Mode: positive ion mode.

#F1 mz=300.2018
peaks = [(87.044, 5, "C4H7O2+"), (89.060, 100, "C4H9O2+"), (90.063, 4), (133.086, 52, "C6H13O3+"), (134.090, 4), (177.112, 16), (283.175, 49, "C12H27O7+ (loss of NH3)"), (284.178, 8)]
Interpretation: Likely Hexaethylene glycol, OCCOCCOCCOCCOCCOCCO (C12H26O7, [M+NH4]+). (p = 0.81). tR 2.1 min.
Structure candidates for C12H26O7 [M+NH4]+, most likely first: Hexaethylene glycol, OCCOCCOCCOCCOCCOCCO 81% | something else 19%

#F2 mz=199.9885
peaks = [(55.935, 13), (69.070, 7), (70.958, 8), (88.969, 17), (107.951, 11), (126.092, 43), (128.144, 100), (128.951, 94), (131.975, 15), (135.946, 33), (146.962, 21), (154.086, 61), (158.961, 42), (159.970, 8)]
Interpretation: Reads as inorganic or metal-containing ion. (p = 0.80). tR 2.1 min.

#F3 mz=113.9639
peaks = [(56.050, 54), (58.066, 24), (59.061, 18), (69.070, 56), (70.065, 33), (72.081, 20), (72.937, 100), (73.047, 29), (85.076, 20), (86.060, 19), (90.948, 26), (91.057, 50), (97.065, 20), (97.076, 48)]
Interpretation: Probably not a sample metabolite as such: iron adduct ion, FeC2H4NO+. A better scan would help confirm this. (p = 0.95). tR 2.2 min.

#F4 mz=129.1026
peaks = [(55.055, 17, "C4H7+ (loss of C2H6N2O)"), (56.050, 20, "C3H6N+ (loss of C3H7NO)"), (58.066, 19, "C3H8N+ (loss of C3H5NO)"), (71.049, 23, "C4H7O+ (loss of C2H6N2)"), (77.999, 18), (83.086, 20), (84.081, 19, "C5H10N+ (loss of CH3NO)"), (87.004, 82), (89.071, 22, "C3H9N2O+ (loss of C3H4)"), (89.940, 21), (97.008, 37), (107.951, 18), (113.964, 47), (129.103, 100, "precursor")]
Interpretation: C6H13N2O+; most likely C6H12N2O as [M+H]+. No structure assigned. (p = 0.77). tR 2.2 min.

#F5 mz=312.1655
peaks = [(73.029, 100, "C3H5O2+"), (74.032, 4), (84.075, 4), (87.044, 5, "C4H7O2+"), (89.060, 50, "C4H9O2+"), (90.063, 4), (90.977, 18), (133.086, 32, "C6H13O3+"), (200.968, 5), (239.149, 35, "C10H23O6+ (loss of C2H3NO2)"), (240.153, 10), (247.977, 5), (248.901, 7), (267.144, 6, "C11H23O7+ (loss of CH3NO)")]
Interpretation: C12H26NO8+; most likely C12H22O8 as [M+NH4]+. No structure assigned. Class: Carboxylic acids and derivatives. (p = 0.74). tR 2.2 min.
Structure candidates for C12H22O8 [M+NH4]+, most likely first: O=COCCOCCOCCOCCOCCOC=O (in silico) 18% | something else 82%

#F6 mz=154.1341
peaks = [(56.050, 17, "C3H6N+ (loss of C5H10N2)"), (58.066, 19, "C3H8N+ (loss of C5H8N2)"), (67.055, 19, "C5H7+ (loss of C3H9N3)"), (72.081, 24, "C4H10N+ (loss of C4H6N2)"), (72.937, 32), (83.061, 21, "C4H7N2+ (loss of C4H9N)"), (95.086, 21, "C7H11+ (loss of CH5N3)"), (97.076, 20, "C5H9N2+ (loss of C3H7N)"), (109.101, 29), (111.092, 20, "C6H11N2+ (loss of C2H5N)"), (113.964, 78), (126.092, 21), (137.108, 18, "C8H13N2+ (loss of NH3)"), (154.134, 100, "precursor")]
Interpretation: Tentative composition C8H16N3+. (p = 0.65). tR 2.2 min.

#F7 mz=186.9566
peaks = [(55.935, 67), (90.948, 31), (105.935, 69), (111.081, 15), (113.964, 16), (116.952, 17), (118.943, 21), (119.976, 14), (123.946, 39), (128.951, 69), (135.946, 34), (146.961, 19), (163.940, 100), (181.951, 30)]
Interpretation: Reads as inorganic or metal-containing ion. (p = 0.80). tR 2.2 min.

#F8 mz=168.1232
peaks = [(81.070, 7), (84.960, 14), (89.060, 100, "C4H9O2+ (loss of C2H9NO2)"), (90.063, 6), (97.076, 7), (109.065, 15), (111.092, 7), (123.081, 6), (128.019, 12), (133.086, 12, "C6H13O3+ (loss of H2O + NH3)"), (141.103, 5), (146.030, 7), (151.097, 54, "C6H15O4+ (loss of NH3)"), (152.100, 5)]
Interpretation: [M+NH4]+ of C6H14O4; a weak lead is Triethylene glycol, OCCOCCOCCO or something close to it. (p = 0.52). tR 2.2 min.
Structure candidates for C6H14O4 [M+NH4]+, most likely first: Triethylene glycol, OCCOCCOCCO 46% | something else 54%

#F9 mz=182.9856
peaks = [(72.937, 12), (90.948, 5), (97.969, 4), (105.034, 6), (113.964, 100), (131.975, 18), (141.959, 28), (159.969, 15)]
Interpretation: Reads as inorganic or metal-containing ion. (p = 0.80). tR 2.2 min.

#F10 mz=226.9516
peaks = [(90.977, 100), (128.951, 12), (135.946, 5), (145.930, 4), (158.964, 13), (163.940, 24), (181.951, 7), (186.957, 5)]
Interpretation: Reads as inorganic or metal-containing ion. (p = 0.80). tR 2.2 min.

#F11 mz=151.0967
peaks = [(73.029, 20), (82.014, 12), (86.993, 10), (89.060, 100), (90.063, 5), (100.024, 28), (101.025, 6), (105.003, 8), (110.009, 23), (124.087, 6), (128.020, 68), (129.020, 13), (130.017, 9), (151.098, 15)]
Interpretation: [M+H]+ of C6H14O4; a weak lead is Triethylene glycol, OCCOCCOCCO or something close to it. Some main peaks are unassigned, so the spectrum may be mixed. tR 2.2 min.

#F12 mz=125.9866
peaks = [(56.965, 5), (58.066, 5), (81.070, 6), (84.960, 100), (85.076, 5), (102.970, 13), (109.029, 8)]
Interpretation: Probably not a sample metabolite as such: calcium adduct ion, CaC3H4NO2+. (p = 0.65). tR 2.3 min.

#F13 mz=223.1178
peaks = [(73.029, 100, "C3H5O2+"), (87.044, 4, "C4H7O2+"), (89.060, 28, "C4H9O2+"), (113.964, 5), (133.086, 10, "C6H13O3+ (loss of C3H6O3)"), (137.965, 5), (141.959, 6), (149.024, 5), (155.975, 8), (156.983, 4), (165.055, 5), (195.123, 7, "C8H19O5+ (loss of CO)"), (200.973, 11)]
Interpretation: Likely 2-[2-[2-(2-hydroxyethoxy)ethoxy]ethoxy]ethyl formate, O=COCCOCCOCCOCCO (C9H18O6, [M+H]+). (p = 0.73). tR 2.3 min.
Structure candidates for C9H18O6 [M+H]+, most likely first: 2-[2-[2-(2-hydroxyethoxy)ethoxy]ethoxy]ethyl formate, O=COCCOCCOCCOCCO 73% | something else 27%

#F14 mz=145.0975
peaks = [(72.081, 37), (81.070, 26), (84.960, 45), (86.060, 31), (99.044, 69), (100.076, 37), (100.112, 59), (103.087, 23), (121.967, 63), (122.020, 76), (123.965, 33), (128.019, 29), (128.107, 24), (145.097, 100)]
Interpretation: Tentative composition C6H13N2O2+. tR 2.3 min.

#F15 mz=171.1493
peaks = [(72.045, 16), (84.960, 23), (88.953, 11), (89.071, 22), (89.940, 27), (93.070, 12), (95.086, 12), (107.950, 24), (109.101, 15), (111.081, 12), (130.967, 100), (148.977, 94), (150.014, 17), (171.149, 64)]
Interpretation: Tentative composition C9H19N2O+. A better scan would help confirm this. Some main peaks are unassigned, so the spectrum may be mixed. tR 2.3 min.

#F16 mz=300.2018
peaks = [(89.060, 100, "C4H9O2+"), (133.086, 60, "C6H13O3+"), (134.090, 4), (177.112, 16), (283.175, 50, "C12H27O7+ (loss of NH3)"), (284.179, 10)]
Interpretation: Likely Hexaethylene glycol, OCCOCCOCCOCCOCCOCCO (C12H26O7, [M+NH4]+). (p = 0.81). tR 2.3 min.
Structure candidates for C12H26O7 [M+NH4]+, most likely first: Hexaethylene glycol, OCCOCCOCCOCCOCCOCCO 81% | something else 19%

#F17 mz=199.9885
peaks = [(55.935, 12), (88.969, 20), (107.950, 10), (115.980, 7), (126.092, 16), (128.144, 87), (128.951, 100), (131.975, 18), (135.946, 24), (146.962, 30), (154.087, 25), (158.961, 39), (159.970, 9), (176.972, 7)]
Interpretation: Reads as inorganic or metal-containing ion. (p = 0.80). tR 2.3 min.

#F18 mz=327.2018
peaks = [(52.900, 6), (60.065, 5), (72.091, 5), (73.029, 29, "C3H5O2+"), (87.044, 8, "C4H7O2+"), (89.060, 100, "C4H9O2+"), (90.977, 10), (113.135, 6), (133.086, 62, "C6H13O3+"), (172.135, 6), (177.113, 19, "C8H17O4+"), (245.002, 6), (283.176, 22, "C12H27O7+ (loss of C2H4O)"), (312.878, 7)]
Interpretation: Likely heptaethylene glycol, OCCOCCOCCOCCOCCOCCOCCO (C14H30O8, [M+H]+). (p = 0.82). tR 2.3 min.
Structure candidates for C14H30O8 [M+H]+, most likely first: heptaethylene glycol, OCCOCCOCCOCCOCCOCCOCCO 82% | something else 18%

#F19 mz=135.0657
peaks = [(55.935, 8), (59.050, 11, "C3H7O+ (loss of C2H4O3)"), (73.029, 100, "C3H5O2+ (loss of C2H6O2)"), (73.065, 10, "C4H9O+ (loss of CH2O3)"), (90.948, 7), (91.054, 26), (118.065, 4), (135.067, 6, "precursor")]
Interpretation: C5H11O4+; most likely C5H10O4 as [M+H]+. No structure assigned. (p = 0.88). tR 2.3 min.

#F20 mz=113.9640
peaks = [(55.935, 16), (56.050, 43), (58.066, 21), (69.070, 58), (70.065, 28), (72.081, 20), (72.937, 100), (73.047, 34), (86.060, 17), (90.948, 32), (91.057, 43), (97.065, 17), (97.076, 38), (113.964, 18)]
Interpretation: Probably not a sample metabolite as such: iron adduct ion, FeC2H4NO+. A better scan would help confirm this. (p = 0.95). tR 2.3 min.

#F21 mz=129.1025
peaks = [(56.050, 19, "C3H6N+ (loss of C3H7NO)"), (71.049, 20, "C4H7O+ (loss of C2H6N2)"), (72.081, 19, "C4H10N+ (loss of C2H3NO)"), (83.086, 25), (84.045, 19, "C4H6NO+ (loss of C2H7N)"), (84.081, 24, "C5H10N+ (loss of CH3NO)"), (87.004, 33), (88.076, 28, "C4H10NO+ (loss of C2H3N)"), (89.940, 20), (97.008, 44), (107.951, 25), (112.076, 19, "C6H10NO+ (loss of NH3)"), (113.964, 24), (129.103, 100, "precursor")]
Interpretation: Tentative composition C6H13N2O+. (p = 0.84). tR 2.4 min.

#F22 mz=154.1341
peaks = [(56.050, 21, "C3H6N+ (loss of C5H10N2)"), (58.066, 19, "C3H8N+ (loss of C5H8N2)"), (67.055, 21, "C5H7+ (loss of C3H9N3)"), (72.081, 20, "C4H10N+ (loss of C4H6N2)"), (72.937, 36), (83.061, 27, "C4H7N2+ (loss of C4H9N)"), (85.076, 20, "C4H9N2+ (loss of C4H7N)"), (95.085, 21, "C7H11+ (loss of CH5N3)"), (97.076, 28, "C5H9N2+ (loss of C3H7N)"), (109.101, 32), (111.092, 21, "C6H11N2+ (loss of C2H5N)"), (113.964, 87), (137.108, 20, "C8H13N2+ (loss of NH3)"), (154.134, 100, "precursor")]
Interpretation: Tentative composition C8H16N3+. (p = 0.65). tR 2.4 min.

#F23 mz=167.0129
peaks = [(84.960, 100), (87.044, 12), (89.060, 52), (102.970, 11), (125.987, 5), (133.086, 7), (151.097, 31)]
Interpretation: Reads as inorganic or metal-containing ion. (p = 0.80). tR 2.4 min.

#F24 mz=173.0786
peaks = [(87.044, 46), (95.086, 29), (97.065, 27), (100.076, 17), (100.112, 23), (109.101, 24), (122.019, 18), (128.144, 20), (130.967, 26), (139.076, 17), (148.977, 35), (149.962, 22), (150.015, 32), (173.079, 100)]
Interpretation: Possibly a dimer of the ion at 87.044. By mass alone: 100.076 C5H10NO+. tR 2.4 min.

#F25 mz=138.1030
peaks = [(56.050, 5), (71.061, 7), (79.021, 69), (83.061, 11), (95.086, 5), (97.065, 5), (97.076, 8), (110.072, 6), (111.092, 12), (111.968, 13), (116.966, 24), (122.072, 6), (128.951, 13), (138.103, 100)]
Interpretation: Tentative composition C7H12N3+. This spectrum alone may not be enough to confirm it. tR 2.4 min.

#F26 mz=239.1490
peaks = [(73.029, 52, "C3H5O2+"), (89.060, 100, "C4H9O2+"), (90.063, 5), (133.086, 45, "C6H13O3+"), (151.097, 5, "C6H15O4+ (loss of C4H8O2)"), (177.112, 6, "C8H17O4+ (loss of C2H6O2)"), (195.123, 37, "C8H19O5+ (loss of C2H4O)"), (223.118, 7, "C9H19O6+ (loss of CH4)"), (239.149, 10, "precursor")]
Interpretation: [M+H]+ of C10H22O6; best candidate, uncertain: pentaethylene glycol, OCCOCCOCCOCCOCCO. Class: Organooxygen compounds. (p = 0.70). tR 2.4 min.
Structure candidates for C10H22O6 [M+H]+, most likely first: pentaethylene glycol, OCCOCCOCCOCCOCCO 70% | something else 30%

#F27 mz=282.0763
peaks = [(73.029, 7, "C3H5O2+"), (87.044, 4), (89.060, 20), (133.086, 10), (177.112, 2), (210.055, 7, "C13H8NO2+ (loss of C3H4O2)"), (210.091, 4, "C14H12NO+ (loss of C2O3)"), (238.086, 37, "C15H12NO2+ (loss of CO2)"), (239.090, 7), (239.149, 4), (282.076, 100, "precursor")]
Interpretation: Tentative composition C16H12NO4+. (p = 0.63). tR 2.4 min.

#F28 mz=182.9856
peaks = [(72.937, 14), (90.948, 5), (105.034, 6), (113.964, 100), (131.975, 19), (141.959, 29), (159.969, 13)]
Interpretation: Reads as inorganic or metal-containing ion. (p = 0.80). tR 2.4 min.

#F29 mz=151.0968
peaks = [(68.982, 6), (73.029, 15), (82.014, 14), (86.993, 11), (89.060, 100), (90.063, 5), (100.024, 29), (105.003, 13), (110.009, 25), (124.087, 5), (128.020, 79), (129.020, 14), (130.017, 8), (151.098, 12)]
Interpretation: [M+H]+ of C6H14O4; a weak lead is Triethylene glycol, OCCOCCOCCO or something close to it. Some main peaks are unassigned, so the spectrum may be mixed. tR 2.4 min.

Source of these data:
MS platform: Q Exactive
Study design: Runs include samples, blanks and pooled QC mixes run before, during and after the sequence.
Run type: pooled QC
Method: start of sequence
Data set: Laboratory UC Berkeley Metabolomics
